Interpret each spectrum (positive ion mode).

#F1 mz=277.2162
55.0546	125	C4H7+
67.0544	306	C5H7+
69.0700	116	C5H9+
79.0543	320	C6H7+
81.0700	326	C6H9+
91.0543	187	C7H7+
93.0700	513	C7H9+
95.0856	203	C7H11+
105.0700	153	C8H9+
107.0856	312	C8H11+
121.1012	152	C9H13+
135.1169	203	C10H15+
149.1326	120	C11H17+
277.2164	999	precursor
Result: A weak lead: FA 18:3;O, C18H30O3, [M+H-H2O]+. Eluted at 176 s.

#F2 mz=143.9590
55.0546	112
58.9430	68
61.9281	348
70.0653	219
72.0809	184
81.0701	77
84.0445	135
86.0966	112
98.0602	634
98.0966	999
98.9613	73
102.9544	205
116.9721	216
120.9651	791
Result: Formula: undetermined. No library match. Eluted at 352 s.

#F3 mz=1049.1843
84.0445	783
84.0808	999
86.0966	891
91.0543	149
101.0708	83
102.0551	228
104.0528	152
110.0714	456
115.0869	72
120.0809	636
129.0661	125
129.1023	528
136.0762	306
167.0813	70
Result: By mass alone: 136.0762 C8H10NO+, 129.1023 C6H13N2O+, 129.0661 C5H9N2O2+, 120.0809 C8H10N+, 115.0869 C5H11N2O+, 110.0714 C5H8N3+, 102.0551 C4H8NO2+, 101.0708 C4H9N2O+, 91.0543 C7H7+, 86.0966 C5H12N+, 84.0808 C5H10N+, 84.0445 C4H6NO+. Formula: undetermined. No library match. Eluted at 358 s.

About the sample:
Sample origin: Mus musculus
MS platform: Q Exactive
Preparation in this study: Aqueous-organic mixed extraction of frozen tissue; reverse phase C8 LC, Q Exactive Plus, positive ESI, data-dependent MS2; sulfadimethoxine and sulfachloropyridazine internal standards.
Treatment: uninfected control
Method: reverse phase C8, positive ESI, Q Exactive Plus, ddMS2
Setting: 7.5 cm from anus
Health: healthy
Material: large intestine tissue
Time: 12 days post infection
Project: Mice GIMap Large-Intestine Positive
